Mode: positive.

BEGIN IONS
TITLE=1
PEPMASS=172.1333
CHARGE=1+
154.123 100 C9H16NO+
148.977 83
109.101 45 C8H13+
56.050 44 C3H6N+
172.133 37 precursor
130.966 35
72.045 26 C3H6NO+
89.071 24
125.961 22
67.055 19 C5H7+
69.070 19 C5H9+
149.941 14
107.951 14
137.097 13 C9H13O+
86.097 12 C5H12N+
95.085 9 C7H11+
89.940 7
119.086 7 C9H11+
91.055 7 C7H7+
93.070 6 C7H9+
83.086 6 C6H11+
136.112 6 C9H14N+
END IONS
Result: Likely gabapentin, NCC1(CC(=O)O)CCCCC1 (C9H17NO2, [M+H]+). Confidence 0.70. Elutes at 156 s.
Possible structures for C9H17NO2 [M+H]+ (probability): 70% gabapentin, NCC1(CC(=O)O)CCCCC1 | 30% not listed

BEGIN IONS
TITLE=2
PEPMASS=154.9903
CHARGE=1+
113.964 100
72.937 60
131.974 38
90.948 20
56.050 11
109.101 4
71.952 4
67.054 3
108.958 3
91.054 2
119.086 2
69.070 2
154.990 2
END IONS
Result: Reads as inorganic or metal-containing ion. Confidence 0.80. Elutes at 158 s.

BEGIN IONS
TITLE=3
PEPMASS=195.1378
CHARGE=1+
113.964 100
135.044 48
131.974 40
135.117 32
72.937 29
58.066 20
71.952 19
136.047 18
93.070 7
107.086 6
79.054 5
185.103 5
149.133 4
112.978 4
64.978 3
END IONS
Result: C12H19O2+; most likely C12H18O2 as [M+H]+. No structure assigned. Some main peaks are unassigned, so the spectrum may be mixed. Elutes at 160 s.

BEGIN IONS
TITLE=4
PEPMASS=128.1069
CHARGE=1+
128.107 100 precursor
70.065 26 C4H8N+
55.935 24
88.968 8
69.070 8 C5H9+
84.081 3 C5H10N+
86.964 2
117.150 2
END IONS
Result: Ion formula probably C7H14NO+. Confidence 0.78. Elutes at 161 s.

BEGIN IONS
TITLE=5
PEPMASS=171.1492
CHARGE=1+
89.071 100 C3H9N2O+
171.149 96 precursor
148.977 96
72.045 88 C3H6NO+
86.096 64 C5H12N+
130.966 50
125.961 29
143.118 24 C7H15N2O+
83.086 22 C6H11+
89.940 19
75.055 12 C2H7N2O+
148.018 11
69.070 11 C5H9+
107.950 11
97.008 9
72.081 8 C4H10N+
120.023 7
116.972 6
109.969 6
71.930 6
154.123 6 C9H16NO+
72.937 5
END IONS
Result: Tentatively 3-Cyclohexyl-1,1-dimethylurea, CN(C)C(=O)NC1CCCCC1 (C9H18N2O, [M+H]+). Confidence 0.58. Elutes at 161 s.
Possible structures for C9H18N2O [M+H]+ (probability): 58% 3-Cyclohexyl-1,1-dimethylurea, CN(C)C(=O)NC1CCCCC1 | 42% not listed

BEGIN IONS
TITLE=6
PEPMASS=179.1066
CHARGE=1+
119.085 100 C9H11+
133.101 32 C10H13+
91.054 26 C7H7+
179.106 22 precursor
137.096 19 C9H13O+
161.096 14 C11H13O+
56.965 5
119.049 5 C8H7O+
155.974 4
120.089 4
105.070 4
132.081 3
137.059 3
117.070 3
97.991 3
156.969 3
135.080 3
END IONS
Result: C11H15O2+; most likely C11H14O2 as [M+H]+. No structure assigned. Confidence 0.78. Elutes at 162 s.

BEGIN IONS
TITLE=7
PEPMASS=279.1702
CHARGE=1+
120.081 100 C8H10N+
86.096 29 C5H12N+
70.065 13 C4H8N+
80.948 13
83.105 3
79.035 3
55.036 2
END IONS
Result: Tentatively H-Leu-Phe-OH, CC(C)CC(N)C(=O)NC(Cc1ccccc1)C(=O)O or a related isomer (C15H22N2O3, [M+H]+). Likely class: Carboxylic acids and derivatives. Confidence 0.67. Elutes at 162 s.
Possible structures for C15H22N2O3 [M+H]+ (probability): 30% H-Leu-Phe-OH, CC(C)CC(N)C(=O)NC(Cc1ccccc1)C(=O)O | 11% Phenylalanylisoleucine, CCC(C)C(NC(=O)C(N)Cc1ccccc1)C(=O)O | 8% H-Ile-Phe, CCC(C)C(N)C(=O)NC(Cc1ccccc1)C(=O)O | 3% H-Phe-Leu-OH, CC(C)CC(NC(=O)C(N)Cc1ccccc1)C(=O)O | 48% not listed

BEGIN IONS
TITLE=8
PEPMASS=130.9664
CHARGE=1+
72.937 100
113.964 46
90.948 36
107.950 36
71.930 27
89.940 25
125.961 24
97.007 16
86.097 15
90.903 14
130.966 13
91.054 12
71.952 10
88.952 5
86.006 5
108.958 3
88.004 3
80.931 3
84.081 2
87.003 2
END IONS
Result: Reads as inorganic or metal-containing ion. Confidence 0.80. Elutes at 163 s.

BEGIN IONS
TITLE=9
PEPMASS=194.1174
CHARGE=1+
194.117 100 precursor
135.044 58 C8H7O2+
58.066 16 C3H8N+
133.101 8 C10H13+
71.952 7
135.116 2
136.048 2
107.049 2
147.117 2
91.054 2
134.104 1
113.107 1
136.967 1
119.085 1
END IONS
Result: Tentatively (4-carboxyphenyl)methyl-trimethylazanium, C[N+](C)(C)Cc1ccc(C(=O)O)cc1 (C11H16NO2, [M]+). Confidence 0.55. Elutes at 164 s.
Possible structures for C11H16NO2 [M]+ (probability): 55% (4-carboxyphenyl)methyl-trimethylazanium, C[N+](C)(C)Cc1ccc(C(=O)O)cc1 | 6% (3-carboxyphenyl)methyl-trimethylazanium, C[N+](C)(C)Cc1cccc(C(=O)O)c1 | 39% not listed

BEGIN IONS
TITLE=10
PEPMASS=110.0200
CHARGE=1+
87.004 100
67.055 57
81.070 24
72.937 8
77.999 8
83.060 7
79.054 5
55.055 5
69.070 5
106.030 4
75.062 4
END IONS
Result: Probably not a sample metabolite as such: magnesium adduct ion, MgC2H4N3O+. A better scan would help confirm this. Confidence 0.90. Elutes at 166 s.

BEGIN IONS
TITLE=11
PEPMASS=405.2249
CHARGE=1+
405.225 100 precursor
387.214 11 C21H32NaO5+
388.217 1
END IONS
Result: C21H34NaO6+; most likely C21H34O6 as [M+Na]+. No structure assigned. Confidence 0.98. Elutes at 177 s.
Possible structures for C21H34O6 [M+Na]+ (probability): 16% Sarcostin, CC(O)C1(O)CCC2(O)C3(O)CC=C4CC(O)CCC4(C)C3CC(O)C12C | 3% CC(O)C1(O)CCC2(O)C3CC=C4CC(O)CCC4(C)C3C(O)C2(O)C1C | 81% not listed

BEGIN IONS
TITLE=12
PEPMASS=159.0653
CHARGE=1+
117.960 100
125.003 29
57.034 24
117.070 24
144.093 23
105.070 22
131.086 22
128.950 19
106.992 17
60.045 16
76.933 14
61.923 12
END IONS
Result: Reads as inorganic or metal-containing ion. A better scan would help confirm this. Confidence 0.78. Elutes at 178 s.

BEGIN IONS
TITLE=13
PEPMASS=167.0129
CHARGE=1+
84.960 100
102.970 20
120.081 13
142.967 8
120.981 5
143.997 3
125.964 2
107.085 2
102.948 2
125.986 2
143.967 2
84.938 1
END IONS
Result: Probably not a sample metabolite as such: calcium adduct ion, CaC5H7N2O2+. Confidence 0.86. Elutes at 178 s.

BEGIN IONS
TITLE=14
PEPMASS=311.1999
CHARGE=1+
311.201 100 precursor
239.179 16 C18H23+
169.102 11 C13H13+
251.181 8
148.004 7
131.085 6 C10H11+
END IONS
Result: Ion formula probably C21H27O2+. Confidence 0.90. Elutes at 179 s.
Possible structures (probability): 15% C=C1C=C2CCC3C(=C2CC1)C=CC1(C)C(OC(C)=O)CCC31 as [M+H]+ | 8% Methyl 7,15-dihydroxydehydroabietate, COC(=O)C1(C)CCCC2(C)c3ccc(C(C)(C)O)cc3C(O)CC12 as [M+H-2H2O]+ | 5% CC(=O)OC1C=CC2C3CCc4cc(C)ccc4C3CCC12C as [M+H]+ | 72% not listed

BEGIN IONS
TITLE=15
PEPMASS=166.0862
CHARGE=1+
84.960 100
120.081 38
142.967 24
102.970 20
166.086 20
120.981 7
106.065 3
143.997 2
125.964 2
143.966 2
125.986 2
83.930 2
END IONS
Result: The ion is C9H12NO2+. Some main peaks are unassigned, so the spectrum may be mixed. Elutes at 182 s.

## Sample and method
Species: Rattus norvegicus
Acquired on: Q Exactive
Setting: site NY
Material: cecum
Extract: 50% MeOH
Method: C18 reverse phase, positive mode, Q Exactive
Study: CMI - SEED - Cecum Metabolomics
Repository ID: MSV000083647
